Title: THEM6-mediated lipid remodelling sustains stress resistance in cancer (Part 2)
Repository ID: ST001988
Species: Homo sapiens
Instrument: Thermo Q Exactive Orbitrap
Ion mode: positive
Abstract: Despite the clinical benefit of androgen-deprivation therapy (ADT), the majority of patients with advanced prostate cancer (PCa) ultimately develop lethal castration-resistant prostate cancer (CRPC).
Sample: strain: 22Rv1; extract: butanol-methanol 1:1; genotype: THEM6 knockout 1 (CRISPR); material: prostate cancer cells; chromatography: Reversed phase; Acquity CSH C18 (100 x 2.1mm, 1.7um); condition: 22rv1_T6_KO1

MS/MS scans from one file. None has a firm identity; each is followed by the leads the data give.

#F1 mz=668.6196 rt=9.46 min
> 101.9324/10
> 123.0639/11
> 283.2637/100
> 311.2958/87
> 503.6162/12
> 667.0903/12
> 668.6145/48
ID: Ion formula probably C41H82NO5+. (p = 0.80).
Fragment ions: 283.2637: C18H35O2+; 311.2958: C20H39O2+; 668.6145: C41H82NO5+ (precursor)

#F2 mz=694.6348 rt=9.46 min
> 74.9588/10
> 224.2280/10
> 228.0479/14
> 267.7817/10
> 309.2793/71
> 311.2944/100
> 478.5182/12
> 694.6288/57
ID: Tentative formulas, best first: C43H84NO5+ (53% of fragment height). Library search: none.

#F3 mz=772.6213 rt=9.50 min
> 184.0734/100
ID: Ion C44H87NO7P+, likely [M+H]+ of C44H86NO7P; structure open. Likely class: Glycerophospholipids. (p = 0.84).
Fragment ions: 184.0734: C5H15NO4P+

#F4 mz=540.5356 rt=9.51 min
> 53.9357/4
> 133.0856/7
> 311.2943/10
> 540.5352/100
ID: Ion formula probably C34H70NO3+. (p = 0.84).
Fragment ions: 311.2943: C20H39O2+; 540.5352: C34H70NO3+ (precursor)
Ranked candidates: 0.06 20-hydroxyicosyl (Z)-tetradec-9-enoate, CCCCC=CCCCCCCCC(=O)OCCCCCCCCCCCCCCCCCCCCO as [M+NH4]+; 0.03 12-hydroxydodecyl docos-13-enoate, CCCCCCCCC=CCCCCCCCCCCCC(=O)OCCCCCCCCCCCCO as [M+NH4]+; 0.03 2-[dodecyl(2-hydroxyethyl)amino]ethyl octadecanoate, CCCCCCCCCCCCCCCCCC(=O)OCCN(CCO)CCCCCCCCCCCC as [M+H]+; 0.03 14-hydroxytetradecyl icos-13-enoate, CCCCCCC=CCCCCCCCCCCCC(=O)OCCCCCCCCCCCCCCO as [M+NH4]+; 0.03 18-hydroxyoctadecyl (Z)-hexadec-9-enoate, CCCCCCC=CCCCCCCCC(=O)OCCCCCCCCCCCCCCCCCCO as [M+NH4]+; 0.82 other

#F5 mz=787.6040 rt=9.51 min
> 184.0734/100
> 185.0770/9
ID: Composition C44H85NO8P+; not identified further. Likely class: Glycerophospholipids. The selected precursor is its M+1 isotope peak. (p = 0.96)

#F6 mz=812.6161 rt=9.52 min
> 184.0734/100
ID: Ion C46H87NO8P+, likely [M+H]+ of C46H86NO8P; structure open. Likely class: Glycerophospholipids. (p = 0.89).
Fragment ions: 184.0734: C5H15NO4P+

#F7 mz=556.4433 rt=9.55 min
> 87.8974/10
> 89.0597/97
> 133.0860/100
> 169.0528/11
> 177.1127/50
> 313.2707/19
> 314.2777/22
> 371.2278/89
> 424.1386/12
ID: Likely Octaethylene glycol monododecyl ether, CCCCCCCCCCCCOCCOCCOCCOCCOCCOCCOCCOCCO or a close isomer (C28H58O9, [M+NH4]+). (p = 0.74).
Fragment ions: 89.0597: C4H9O2+; 133.0860: C6H13O3+; 177.1127: C8H17O4+; 371.2278: C16H35O9+
Ranked candidates for C28H58O9 [M+NH4]+: 0.74 Octaethylene glycol monododecyl ether, CCCCCCCCCCCCOCCOCCOCCOCCOCCOCCOCCOCCO; 0.26 other

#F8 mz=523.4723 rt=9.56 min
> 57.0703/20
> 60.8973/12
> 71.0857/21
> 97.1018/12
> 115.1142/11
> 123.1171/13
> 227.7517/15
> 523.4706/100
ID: Ion formula probably C33H63O4+. (p = 0.55).
Fragment ions: 57.0703: C4H9+; 71.0857: C5H11+; 97.1018: C7H13+; 123.1171: C9H15+; 523.4706: C33H63O4+ (precursor)

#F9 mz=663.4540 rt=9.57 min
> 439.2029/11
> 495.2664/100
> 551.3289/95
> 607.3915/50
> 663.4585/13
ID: Likely Tris(2,4-di-tert-butylphenyl)phosphate, CC(C)(C)c1ccc(OP(=O)(Oc2ccc(C(C)(C)C)cc2C(C)(C)C)Oc2ccc(C(C)(C)C)cc2C(C)(C)C)c(C(C)(C)C)c1 (C42H63O4P, [M+H]+). (p = 0.80).
Fragment ions: 439.2029: C26H32O4P+; 495.2664: C30H40O4P+; 551.3289: C34H48O4P+; 607.3915: C38H56O4P+ loss of C4H8; 663.4585: C42H64O4P+ (precursor)
Ranked candidates for C42H63O4P [M+H]+: 0.80 Tris(2,4-di-tert-butylphenyl)phosphate, CC(C)(C)c1ccc(OP(=O)(Oc2ccc(C(C)(C)C)cc2C(C)(C)C)Oc2ccc(C(C)(C)C)cc2C(C)(C)C)c(C(C)(C)C)c1; 0.04 tris(3,5-ditert-butylphenyl) phosphate, CC(C)(C)c1cc(OP(=O)(Oc2cc(C(C)(C)C)cc(C(C)(C)C)c2)Oc2cc(C(C)(C)C)cc(C(C)(C)C)c2)cc(C(C)(C)C)c1; 0.16 other

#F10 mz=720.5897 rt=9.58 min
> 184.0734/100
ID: Likely the lipid PC O-32:0 (C40H82NO7P, [M+H]+). (p = 0.74).
Fragment ions: 184.0734: C5H15NO4P+

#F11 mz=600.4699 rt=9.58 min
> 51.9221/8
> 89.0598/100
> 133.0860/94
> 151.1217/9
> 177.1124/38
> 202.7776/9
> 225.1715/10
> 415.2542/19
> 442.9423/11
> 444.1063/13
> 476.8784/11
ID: Likely Polidocanol, CCCCCCCCCCCCOCCOCCOCCOCCOCCOCCOCCOCCOCCO or a close isomer (C30H62O10, [M+NH4]+). (p = 0.84).
Fragment ions: 89.0598: C4H9O2+; 133.0860: C6H13O3+; 177.1124: C8H17O4+; 415.2542: C18H39O10+
Ranked candidates for C30H62O10 [M+NH4]+: 0.84 Polidocanol, CCCCCCCCCCCCOCCOCCOCCOCCOCCOCCOCCOCCOCCO; 0.16 other

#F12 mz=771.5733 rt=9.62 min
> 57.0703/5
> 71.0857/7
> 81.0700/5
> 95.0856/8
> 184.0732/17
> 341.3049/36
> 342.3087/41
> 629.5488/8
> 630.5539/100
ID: Composition C43H81NO8P+; not identified further. The selected precursor is its M+1 isotope peak.

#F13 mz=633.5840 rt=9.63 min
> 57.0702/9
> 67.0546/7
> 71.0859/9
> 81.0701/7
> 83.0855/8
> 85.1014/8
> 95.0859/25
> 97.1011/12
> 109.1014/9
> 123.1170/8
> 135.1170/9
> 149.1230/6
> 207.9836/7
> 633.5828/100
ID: Ion formula probably C41H77O4+. A better scan would help confirm this. (p = 0.74).
Fragment ions: 57.0702: C4H9+; 67.0546: C5H7+; 71.0859: C5H11+; 81.0701: C6H9+; 83.0855: C6H11+; 85.1014: C6H13+; 95.0859: C7H11+; 97.1011: C7H13+; 109.1014: C8H13+; 123.1170: C9H15+; 135.1170: C10H15+; 633.5828: C41H77O4+ (precursor)

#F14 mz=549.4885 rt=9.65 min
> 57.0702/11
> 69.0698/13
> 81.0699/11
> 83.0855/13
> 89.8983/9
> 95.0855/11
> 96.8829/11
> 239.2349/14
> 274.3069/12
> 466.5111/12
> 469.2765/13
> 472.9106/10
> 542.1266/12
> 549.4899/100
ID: Composition C35H65O4+; not identified further. A better scan would help confirm this.

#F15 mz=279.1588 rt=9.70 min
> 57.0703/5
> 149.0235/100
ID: Tentatively MEHP, CCCCC(CC)COC(=O)c1ccccc1C(=O)O (C16H22O4, [M+H]+). Likely class: Benzene and substituted derivatives. (p = 0.66).
Fragment ions: 57.0703: C4H9+; 149.0235: C8H5O3+
Ranked candidates for C16H22O4 [M+H]+: 0.66 MEHP, CCCCC(CC)COC(=O)c1ccccc1C(=O)O; 0.04 Octyl hydrogen phthalate, CCCCCCCCOC(=O)c1ccccc1C(=O)O; 0.30 other
